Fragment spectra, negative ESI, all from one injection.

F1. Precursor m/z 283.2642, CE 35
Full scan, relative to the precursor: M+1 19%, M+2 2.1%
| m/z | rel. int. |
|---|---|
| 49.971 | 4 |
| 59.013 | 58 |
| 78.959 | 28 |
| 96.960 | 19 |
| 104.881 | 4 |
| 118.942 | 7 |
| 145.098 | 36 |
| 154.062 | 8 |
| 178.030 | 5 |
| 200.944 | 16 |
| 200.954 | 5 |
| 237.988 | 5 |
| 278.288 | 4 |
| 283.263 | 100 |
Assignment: C18H35O2-; most likely C18H36O2 as [M-H]-. No structure assigned. Elutes at 9.4 min.

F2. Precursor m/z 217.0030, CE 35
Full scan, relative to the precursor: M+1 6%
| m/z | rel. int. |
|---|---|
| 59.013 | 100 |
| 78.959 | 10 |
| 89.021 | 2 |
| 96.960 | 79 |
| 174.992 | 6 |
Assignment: Reads as inorganic or metal-containing ion. This scan alone may not settle the call. Elutes at 9.4 min.

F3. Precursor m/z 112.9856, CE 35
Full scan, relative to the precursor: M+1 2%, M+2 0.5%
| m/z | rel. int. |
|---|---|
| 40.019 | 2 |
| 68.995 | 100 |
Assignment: Likely Trifluoroacetic acid, O=C(O)C(F)(F)F (C2HF3O2, [M-H]-). Class: Carboxylic acids and derivatives. This scan alone may not settle the call. Elutes at 9.4 min.
Candidates for C2HF3O2 [M-H]-, with the chance of each: Trifluoroacetic acid, O=C(O)C(F)(F)F: 0.77 | something else: 0.23

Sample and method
Organism: Homo sapiens
Mass spectrometer: Thermo Orbitrap Fusion Lumos Tribrid
Preparation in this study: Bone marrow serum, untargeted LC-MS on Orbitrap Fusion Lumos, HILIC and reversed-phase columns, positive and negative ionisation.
Run details: method: HILIC negative; treatment: CD19 CAR T cell therapy; material: bone marrow serum; time: day 28 after CAR T infusion; clinical group: leukemia, short-term responder to CD19 CAR T therapy
Data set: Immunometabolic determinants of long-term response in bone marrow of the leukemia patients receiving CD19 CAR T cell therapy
